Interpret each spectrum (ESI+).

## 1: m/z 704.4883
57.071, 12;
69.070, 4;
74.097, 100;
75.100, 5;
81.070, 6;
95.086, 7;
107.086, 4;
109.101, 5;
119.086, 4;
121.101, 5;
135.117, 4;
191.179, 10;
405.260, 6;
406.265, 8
Fragments with one fitting formula: 95.086 C7H11+, 81.070 C6H9+, 74.097 C4H12N+. tR 651 s.

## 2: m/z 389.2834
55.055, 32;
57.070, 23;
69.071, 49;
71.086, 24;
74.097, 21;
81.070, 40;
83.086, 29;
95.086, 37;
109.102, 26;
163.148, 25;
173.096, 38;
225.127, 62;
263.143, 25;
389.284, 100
Fragments with one fitting formula: 173.096 C12H13O+, 163.148 C12H19+, 109.102 C8H13+, 95.086 C7H11+, 83.086 C6H11+, 81.070 C6H9+, 71.086 C5H11+. tR 651 s.

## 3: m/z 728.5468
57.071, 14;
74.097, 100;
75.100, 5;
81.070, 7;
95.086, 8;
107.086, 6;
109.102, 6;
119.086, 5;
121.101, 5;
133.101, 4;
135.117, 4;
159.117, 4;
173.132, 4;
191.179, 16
Fragments with one fitting formula: 109.102 C8H13+, 107.086 C8H11+, 95.086 C7H11+, 81.070 C6H9+, 74.097 C4H12N+. Candidate ion formulas, none certain: C44H74NO7+, score 0.15. tR 651 s.

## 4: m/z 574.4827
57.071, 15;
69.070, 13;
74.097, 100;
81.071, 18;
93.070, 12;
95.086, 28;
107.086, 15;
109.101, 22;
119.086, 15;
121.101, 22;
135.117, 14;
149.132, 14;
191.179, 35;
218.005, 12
Candidate ion formulas, none certain: C36H64NO4+, score 0.85. Assuming C36H64NO4+: peaks explained: 191.179 C14H23+, 149.132 C11H17+, 119.086 C9H11+, 109.101 C8H13+, 107.086 C8H11+, 95.086 C7H11+, 93.070 C7H9+, 81.071 C6H9+, 69.070 C5H9+, 57.071 C4H9+. tR 653 s.

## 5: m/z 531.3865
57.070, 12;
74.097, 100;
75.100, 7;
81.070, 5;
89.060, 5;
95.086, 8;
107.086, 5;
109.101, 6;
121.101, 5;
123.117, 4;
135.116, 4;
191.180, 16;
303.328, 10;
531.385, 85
Ion formula C27H56NaO8+; adduct and structure open. Another ion of the same compound would help confirm this. tR 655 s.

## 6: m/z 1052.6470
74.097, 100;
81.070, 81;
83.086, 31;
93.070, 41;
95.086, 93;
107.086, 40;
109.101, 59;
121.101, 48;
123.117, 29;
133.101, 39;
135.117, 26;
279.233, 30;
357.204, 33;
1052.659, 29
Fragments with one fitting formula: 109.101 C8H13+, 107.086 C8H11+, 95.086 C7H11+, 93.070 C7H9+, 83.086 C6H11+, 81.070 C6H9+, 74.097 C4H12N+. tR 655 s.

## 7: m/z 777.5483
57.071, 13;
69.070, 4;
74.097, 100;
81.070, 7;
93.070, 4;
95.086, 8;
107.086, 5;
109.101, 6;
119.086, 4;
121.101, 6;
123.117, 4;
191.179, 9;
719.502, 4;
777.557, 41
Fragments with one fitting formula: 109.101 C8H13+, 107.086 C8H11+, 95.086 C7H11+, 81.070 C6H9+, 74.097 C4H12N+. tR 657 s.

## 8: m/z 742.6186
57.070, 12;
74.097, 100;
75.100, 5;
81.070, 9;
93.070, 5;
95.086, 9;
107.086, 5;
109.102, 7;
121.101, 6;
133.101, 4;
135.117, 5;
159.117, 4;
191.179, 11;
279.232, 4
Candidate ion formulas, none certain: C43H84NO8+, score 0.85. If right, neutral C43H83NO8, [M+H]+. Assuming C43H84NO8+: peaks explained: 279.232 C18H31O2+, 191.179 C14H23+, 109.102 C8H13+, 107.086 C8H11+, 95.086 C7H11+, 93.070 C7H9+, 81.070 C6H9+, 74.097 C4H12N+, 57.070 C4H9+. tR 658 s.

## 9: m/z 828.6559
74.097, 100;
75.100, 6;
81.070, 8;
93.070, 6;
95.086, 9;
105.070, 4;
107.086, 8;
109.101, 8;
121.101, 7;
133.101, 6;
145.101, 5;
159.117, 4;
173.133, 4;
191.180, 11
Fragments with one fitting formula: 109.101 C8H13+, 107.086 C8H11+, 95.086 C7H11+, 93.070 C7H9+, 81.070 C6H9+, 74.097 C4H12N+. tR 659 s.

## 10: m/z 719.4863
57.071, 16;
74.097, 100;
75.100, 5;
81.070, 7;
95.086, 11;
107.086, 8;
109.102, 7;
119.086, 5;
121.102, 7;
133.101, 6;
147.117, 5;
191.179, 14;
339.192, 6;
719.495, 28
Fragments with one fitting formula: 119.086 C9H11+, 109.102 C8H13+, 107.086 C8H11+, 95.086 C7H11+, 81.070 C6H9+, 74.097 C4H12N+. tR 659 s.

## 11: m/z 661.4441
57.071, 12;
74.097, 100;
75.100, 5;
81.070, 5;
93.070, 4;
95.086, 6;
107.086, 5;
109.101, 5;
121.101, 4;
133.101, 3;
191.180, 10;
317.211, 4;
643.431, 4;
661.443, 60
Ion formula C40H62NaO6+; adduct and structure open. Another ion of the same compound would help confirm this. Much of the strong signal is not assigned to this ion. tR 660 s.

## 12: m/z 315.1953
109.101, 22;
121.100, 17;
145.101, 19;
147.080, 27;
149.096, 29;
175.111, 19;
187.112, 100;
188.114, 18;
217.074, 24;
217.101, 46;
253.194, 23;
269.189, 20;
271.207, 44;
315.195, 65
Tentatively CC(C)c1ccc2c(c1)C(=O)CC1C(C)(C(=O)O)CCCC21C or a related isomer (C20H26O3, [M+H]+). Estimated probability 0.53. tR 661 s.
Chance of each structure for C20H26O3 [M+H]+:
  CC(C)c1ccc2c(c1)C(=O)CC1C(C)(C(=O)O)CCCC21C (13%)
  CC(C)c1ccc2c(c1)C(=O)CC1C(C)(OC=O)CCCC21C (5%)
  C=C(CO)c1ccc2c(c1)CCC1C(C)(C(=O)O)CCCC21C (5%)
  none of these (77%)
Assigned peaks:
  315.195: C20H27O3+ (precursor)
  271.207: C19H27O+ (loss of CO2)
  217.101: C17H13+ (loss of C3H14O3)
  187.112: C13H15O+
  175.111: C12H15O+
  109.101: C8H13+

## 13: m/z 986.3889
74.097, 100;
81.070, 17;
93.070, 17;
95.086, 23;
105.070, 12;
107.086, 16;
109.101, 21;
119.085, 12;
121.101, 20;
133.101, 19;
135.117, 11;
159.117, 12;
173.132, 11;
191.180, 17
Fragments with one fitting formula: 119.085 C9H11+, 109.101 C8H13+, 107.086 C8H11+, 105.070 C8H9+, 95.086 C7H11+, 93.070 C7H9+, 81.070 C6H9+, 74.097 C4H12N+. tR 662 s.

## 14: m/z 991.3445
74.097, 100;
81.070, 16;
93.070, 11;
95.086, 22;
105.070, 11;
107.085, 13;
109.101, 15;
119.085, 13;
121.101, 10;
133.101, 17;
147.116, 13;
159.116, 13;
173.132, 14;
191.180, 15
Fragments with one fitting formula: 109.101 C8H13+, 107.085 C8H11+, 105.070 C8H9+, 95.086 C7H11+, 93.070 C7H9+, 81.070 C6H9+, 74.097 C4H12N+. tR 662 s.

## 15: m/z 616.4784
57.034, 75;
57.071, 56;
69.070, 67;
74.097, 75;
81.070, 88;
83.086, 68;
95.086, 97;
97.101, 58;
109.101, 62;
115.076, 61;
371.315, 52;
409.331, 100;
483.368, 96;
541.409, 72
Fragments with one fitting formula: 115.076 C6H11O2+, 109.101 C8H13+, 97.101 C7H13+, 95.086 C7H11+, 83.086 C6H11+, 81.070 C6H9+, 74.097 C4H12N+. Candidate ion formulas, none certain: C34H66NO8+, score 0.44. tR 665 s.

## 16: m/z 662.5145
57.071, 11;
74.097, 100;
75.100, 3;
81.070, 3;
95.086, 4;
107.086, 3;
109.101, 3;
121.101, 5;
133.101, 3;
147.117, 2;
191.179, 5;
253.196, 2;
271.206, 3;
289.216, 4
Fragments with one fitting formula: 74.097 C4H12N+. Candidate ion formulas, none certain: C43H68NO4+, score 0.39. tR 665 s.

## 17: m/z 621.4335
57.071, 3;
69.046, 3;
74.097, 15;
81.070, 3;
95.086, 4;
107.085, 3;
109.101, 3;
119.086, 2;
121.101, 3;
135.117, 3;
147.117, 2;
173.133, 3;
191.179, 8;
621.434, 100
Fragments with one fitting formula: 119.086 C9H11+, 109.101 C8H13+, 107.085 C8H11+, 95.086 C7H11+, 81.070 C6H9+. tR 666 s.

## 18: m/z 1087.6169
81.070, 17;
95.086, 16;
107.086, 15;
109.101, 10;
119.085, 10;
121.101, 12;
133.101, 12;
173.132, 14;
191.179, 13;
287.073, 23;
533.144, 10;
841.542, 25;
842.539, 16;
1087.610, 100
Fragments with one fitting formula: 107.086 C8H11+, 95.086 C7H11+, 81.070 C6H9+. tR 668 s.

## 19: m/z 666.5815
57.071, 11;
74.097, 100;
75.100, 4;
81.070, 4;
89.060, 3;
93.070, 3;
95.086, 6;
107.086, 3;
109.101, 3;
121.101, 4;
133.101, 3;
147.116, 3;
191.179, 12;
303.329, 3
Candidate ion formulas, none certain: C44H76NO3+, score 0.75. Assuming C44H76NO3+: peaks explained: 191.179 C14H23+, 95.086 C7H11+, 81.070 C6H9+, 57.071 C4H9+. tR 669 s.

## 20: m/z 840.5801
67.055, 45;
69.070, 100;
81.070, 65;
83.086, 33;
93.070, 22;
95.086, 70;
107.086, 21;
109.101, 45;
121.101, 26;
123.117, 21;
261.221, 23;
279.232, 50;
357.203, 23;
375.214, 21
Fragments with one fitting formula: 109.101 C8H13+, 107.086 C8H11+, 95.086 C7H11+, 93.070 C7H9+, 83.086 C6H11+, 81.070 C6H9+. tR 669 s.

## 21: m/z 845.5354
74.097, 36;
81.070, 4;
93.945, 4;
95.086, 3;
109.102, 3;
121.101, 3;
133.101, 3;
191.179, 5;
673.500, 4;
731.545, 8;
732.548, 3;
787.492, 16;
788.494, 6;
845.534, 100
Fragments with one fitting formula: 109.102 C8H13+, 95.086 C7H11+, 81.070 C6H9+, 74.097 C4H12N+. tR 669 s.

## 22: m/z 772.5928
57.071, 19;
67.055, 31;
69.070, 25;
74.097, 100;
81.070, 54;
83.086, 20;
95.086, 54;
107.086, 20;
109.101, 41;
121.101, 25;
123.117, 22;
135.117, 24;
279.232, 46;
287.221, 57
Fragments with one fitting formula: 109.101 C8H13+, 107.086 C8H11+, 95.086 C7H11+, 83.086 C6H11+, 81.070 C6H9+, 74.097 C4H12N+. tR 670 s.

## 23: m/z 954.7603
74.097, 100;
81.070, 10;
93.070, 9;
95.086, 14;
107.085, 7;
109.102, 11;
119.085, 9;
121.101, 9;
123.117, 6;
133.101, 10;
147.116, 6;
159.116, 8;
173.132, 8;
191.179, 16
Fragments with one fitting formula: 119.085 C9H11+, 109.102 C8H13+, 107.085 C8H11+, 95.086 C7H11+, 93.070 C7H9+, 81.070 C6H9+, 74.097 C4H12N+. tR 676 s.

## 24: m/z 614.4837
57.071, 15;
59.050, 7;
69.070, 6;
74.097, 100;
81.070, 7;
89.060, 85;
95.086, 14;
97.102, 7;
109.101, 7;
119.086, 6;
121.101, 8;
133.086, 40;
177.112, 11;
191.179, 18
Tentative composition C31H68NO10+. A better scan would help confirm this. Estimated probability 0.73. tR 678 s.
Assigned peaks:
  191.179: C14H23+
  177.112: C8H17O4+
  119.086: C9H11+
  109.101: C8H13+
  97.102: C7H13+
  95.086: C7H11+
  89.060: C4H9O2+
  81.070: C6H9+
  69.070: C5H9+
  59.050: C3H7O+
  57.071: C4H9+

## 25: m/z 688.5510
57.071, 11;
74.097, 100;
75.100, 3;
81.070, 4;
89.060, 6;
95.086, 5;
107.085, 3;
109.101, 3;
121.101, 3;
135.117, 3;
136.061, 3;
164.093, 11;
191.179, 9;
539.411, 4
Fragments with one fitting formula: 164.093 C7H10N5+, 95.086 C7H11+, 89.060 C4H9O2+. tR 678 s.

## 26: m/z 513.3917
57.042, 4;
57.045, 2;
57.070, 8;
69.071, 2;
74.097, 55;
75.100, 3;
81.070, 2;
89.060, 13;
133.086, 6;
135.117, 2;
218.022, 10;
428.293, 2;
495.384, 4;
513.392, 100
Fragments with one fitting formula: 89.060 C4H9O2+. Possible markers: 89.060 (polyethylene glycol unit). tR 679 s.

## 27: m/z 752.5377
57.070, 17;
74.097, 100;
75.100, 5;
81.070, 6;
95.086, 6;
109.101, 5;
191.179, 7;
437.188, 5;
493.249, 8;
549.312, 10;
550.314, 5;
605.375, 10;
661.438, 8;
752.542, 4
Fragments with one fitting formula: 95.086 C7H11+, 81.070 C6H9+, 74.097 C4H12N+. tR 679 s.

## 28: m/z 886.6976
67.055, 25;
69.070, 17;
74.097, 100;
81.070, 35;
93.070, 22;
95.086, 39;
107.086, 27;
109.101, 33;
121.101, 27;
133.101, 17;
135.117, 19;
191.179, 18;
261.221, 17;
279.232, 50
Fragments with one fitting formula: 109.101 C8H13+, 107.086 C8H11+, 95.086 C7H11+, 93.070 C7H9+, 81.070 C6H9+, 74.097 C4H12N+, 69.070 C5H9+, 67.055 C5H7+. tR 681 s.

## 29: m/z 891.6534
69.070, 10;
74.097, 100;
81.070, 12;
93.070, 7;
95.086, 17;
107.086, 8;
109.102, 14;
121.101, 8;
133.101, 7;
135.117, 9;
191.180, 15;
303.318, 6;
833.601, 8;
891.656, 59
Fragments with one fitting formula: 109.102 C8H13+, 107.086 C8H11+, 95.086 C7H11+, 93.070 C7H9+, 81.070 C6H9+, 74.097 C4H12N+. tR 681 s.

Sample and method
Source given for the study: environmental samples
MS platform: Q Exactive HF
Preparation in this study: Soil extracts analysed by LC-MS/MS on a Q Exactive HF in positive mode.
Method: positive mode LC-MS/MS, Q Exactive HF
Material: forest soil
Setting: forest
Project: Tuebingen Forest Soil Meta-Metabolome
Tags: Soil, Meta-Metabolome
Accession: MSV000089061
